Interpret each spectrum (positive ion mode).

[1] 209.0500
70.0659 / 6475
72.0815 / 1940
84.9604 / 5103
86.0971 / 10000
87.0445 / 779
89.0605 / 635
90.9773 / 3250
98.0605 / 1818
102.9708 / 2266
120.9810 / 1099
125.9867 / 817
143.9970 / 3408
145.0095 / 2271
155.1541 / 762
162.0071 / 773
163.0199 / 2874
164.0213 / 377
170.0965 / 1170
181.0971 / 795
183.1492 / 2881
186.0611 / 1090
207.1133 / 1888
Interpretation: Fragments with one fitting formula: 89.0605 C4H9O2+, 87.0445 C4H7O2+, 70.0659 C4H8N+. Possible markers: 70.0659 (proline immonium). Formula: undetermined. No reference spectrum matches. RT = 2.7 min

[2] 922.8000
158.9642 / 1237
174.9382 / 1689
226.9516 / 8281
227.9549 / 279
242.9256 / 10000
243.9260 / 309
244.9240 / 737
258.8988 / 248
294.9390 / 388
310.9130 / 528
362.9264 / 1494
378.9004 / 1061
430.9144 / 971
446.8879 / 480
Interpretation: Probably not a sample metabolite as such: salt cluster ion, C13H9O22F6Na11K+. RT = 2.8 min

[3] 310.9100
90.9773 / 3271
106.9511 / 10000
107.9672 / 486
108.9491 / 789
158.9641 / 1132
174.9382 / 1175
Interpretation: Likely inorganic or metal-containing ion. RT = 2.8 min

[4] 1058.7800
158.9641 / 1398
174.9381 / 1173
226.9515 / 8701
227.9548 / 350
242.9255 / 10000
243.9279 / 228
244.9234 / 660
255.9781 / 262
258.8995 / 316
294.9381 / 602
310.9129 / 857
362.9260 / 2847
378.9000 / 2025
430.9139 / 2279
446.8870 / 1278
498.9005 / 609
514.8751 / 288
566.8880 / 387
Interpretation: Probably not a sample metabolite as such: salt cluster ion, C15H11O26F6Na13K+. RT = 2.8 min

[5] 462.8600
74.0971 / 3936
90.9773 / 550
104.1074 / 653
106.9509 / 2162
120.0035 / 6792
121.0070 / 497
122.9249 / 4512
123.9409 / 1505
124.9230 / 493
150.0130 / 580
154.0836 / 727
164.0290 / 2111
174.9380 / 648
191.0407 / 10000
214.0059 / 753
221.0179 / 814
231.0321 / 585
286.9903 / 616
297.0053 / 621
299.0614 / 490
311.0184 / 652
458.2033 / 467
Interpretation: Fragments with one fitting formula: 104.1074 C5H14NO+, 74.0971 C4H12N+. Formula: undetermined. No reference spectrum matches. RT = 2.8 min

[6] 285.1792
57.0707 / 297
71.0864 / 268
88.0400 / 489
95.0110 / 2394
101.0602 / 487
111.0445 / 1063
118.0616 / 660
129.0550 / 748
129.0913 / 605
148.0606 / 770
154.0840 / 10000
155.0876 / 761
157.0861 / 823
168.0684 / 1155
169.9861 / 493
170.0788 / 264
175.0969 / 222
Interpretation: Tentative composition C12H26N2NaO4+. RT = 2.8 min.
Peaks:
157.0861: C8H13O3+
154.0840: C6H13NNaO2+
148.0606: C5H10NO4+
129.0913: C7H13O2+
129.0550: C6H9O3+
111.0445: C6H7O2+
101.0602: C5H9O2+
95.0110: C3H4NaO2+
88.0400: C3H6NO2+

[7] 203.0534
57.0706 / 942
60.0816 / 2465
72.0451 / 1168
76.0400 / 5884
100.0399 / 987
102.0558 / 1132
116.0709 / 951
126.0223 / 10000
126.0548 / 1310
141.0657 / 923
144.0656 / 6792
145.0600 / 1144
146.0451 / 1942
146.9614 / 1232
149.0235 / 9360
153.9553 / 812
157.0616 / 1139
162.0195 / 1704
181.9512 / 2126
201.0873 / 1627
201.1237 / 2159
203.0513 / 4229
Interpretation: Tentative composition C6H12NaO6+. The call may need more than this one scan. Much of the strong signal is not assigned to this ion. RT = 2.8 min

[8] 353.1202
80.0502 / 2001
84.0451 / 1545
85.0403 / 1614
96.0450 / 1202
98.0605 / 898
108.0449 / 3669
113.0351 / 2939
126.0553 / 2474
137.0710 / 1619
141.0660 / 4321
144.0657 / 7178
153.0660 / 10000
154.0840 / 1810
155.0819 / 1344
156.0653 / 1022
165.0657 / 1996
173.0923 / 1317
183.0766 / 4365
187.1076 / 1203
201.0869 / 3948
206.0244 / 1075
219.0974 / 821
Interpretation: Fragments with one fitting formula: 173.0923 C7H13N2O3+, 155.0819 C7H11N2O2+, 144.0657 C6H10NO3+, 141.0660 C6H9N2O2+, 126.0553 C6H8NO2+, 113.0351 C4H5N2O2+, 108.0449 C6H6NO+, 98.0605 C5H8NO+, 96.0450 C5H6NO+, 85.0403 C3H5N2O+, 84.0451 C4H6NO+, 80.0502 C5H6N+. Possible markers: 84.0451 (glutamate or glutamine fragment). Tentative formulas, best first: C12H21N2O10+ (score 0.47, explains 85%). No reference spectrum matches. RT = 2.8 min

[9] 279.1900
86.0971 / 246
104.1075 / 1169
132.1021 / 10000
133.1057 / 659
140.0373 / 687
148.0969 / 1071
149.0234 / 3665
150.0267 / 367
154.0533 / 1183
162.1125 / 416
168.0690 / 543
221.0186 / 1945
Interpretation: Fragments with one fitting formula: 148.0969 C6H14NO3+, 132.1021 C6H14NO2+, 104.1075 C5H14NO+. Formula: undetermined. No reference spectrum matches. RT = 2.9 min

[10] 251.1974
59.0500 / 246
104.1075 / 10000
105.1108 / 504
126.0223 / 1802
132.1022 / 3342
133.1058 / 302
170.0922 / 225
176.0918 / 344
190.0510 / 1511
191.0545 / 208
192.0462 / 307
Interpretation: Fragments with one fitting formula: 132.1022 C6H14NO2+, 104.1075 C5H14NO+. Possible markers: 104.1075 (choline). Tentative formulas, best first: C11H27N2O4+ (score 0.26, explains 56%). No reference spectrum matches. RT = 2.9 min

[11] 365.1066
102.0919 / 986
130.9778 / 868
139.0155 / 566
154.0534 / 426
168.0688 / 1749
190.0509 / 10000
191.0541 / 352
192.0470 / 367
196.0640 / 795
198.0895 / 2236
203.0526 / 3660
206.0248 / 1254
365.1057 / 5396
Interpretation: Precursor loses C6H10O5 to 203.0526. Fragments with one fitting formula: 102.0919 C5H12NO+. Formula: undetermined. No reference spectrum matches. RT = 2.9 min

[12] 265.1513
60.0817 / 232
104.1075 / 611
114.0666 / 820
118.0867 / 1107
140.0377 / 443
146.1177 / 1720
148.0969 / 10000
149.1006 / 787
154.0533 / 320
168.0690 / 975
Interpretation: Fragments with one fitting formula: 148.0969 C6H14NO3+, 118.0867 C5H12NO2+, 114.0666 C4H8N3O+, 104.1075 C5H14NO+. Tentative formulas, best first: C9H21N4O5+ (score 0.44, explains 67%). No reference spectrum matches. RT = 2.9 min

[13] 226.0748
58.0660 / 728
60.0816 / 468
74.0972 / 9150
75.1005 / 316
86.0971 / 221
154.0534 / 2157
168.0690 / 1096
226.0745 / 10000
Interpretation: Tentative formulas, best first: C7H16NO5S+ (score 0.86, explains 89%); C10H13ClN3O+ (score 0.12, explains 57%). The first would be C7H15NO5S as [M+H]+. Under C7H16NO5S+: main product ions: 168.0690 C5H14NO3S+, 154.0534 C4H12NO3S+, 74.0972 C4H12N+, 60.0816 C3H10N+, 58.0660 C3H8N+. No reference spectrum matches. RT = 2.9 min

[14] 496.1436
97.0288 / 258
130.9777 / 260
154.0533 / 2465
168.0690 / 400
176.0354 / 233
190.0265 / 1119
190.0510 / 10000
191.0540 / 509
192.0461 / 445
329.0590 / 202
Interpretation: Tentative formulas, best first: C26H26NO7S+ (score 0.46, explains 95%). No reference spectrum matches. RT = 3.0 min

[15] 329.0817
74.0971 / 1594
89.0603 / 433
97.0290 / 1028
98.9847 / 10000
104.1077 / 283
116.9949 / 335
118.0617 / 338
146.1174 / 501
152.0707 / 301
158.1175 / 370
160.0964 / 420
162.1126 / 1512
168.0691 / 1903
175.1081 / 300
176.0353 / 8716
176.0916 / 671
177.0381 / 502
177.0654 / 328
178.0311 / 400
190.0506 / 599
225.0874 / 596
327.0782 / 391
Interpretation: Fragments with one fitting formula: 97.0290 C5H5O2+, 74.0971 C4H12N+. Formula: undetermined. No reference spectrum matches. RT = 3.0 min

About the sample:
Species: Theonella swinhoei
Acquired on: Q Exactive
Study design: Extracts of whole Theonella swinhoei (yellow chemotype) sponge were compared with two Entotheonella-enriched cell fractions obtained by differential centrifugation. The aim is to link the sponge's polyketides and modified peptides to the Entotheonella symbiont.
Strain: yellow chemotype
Material: whole sponge
Project: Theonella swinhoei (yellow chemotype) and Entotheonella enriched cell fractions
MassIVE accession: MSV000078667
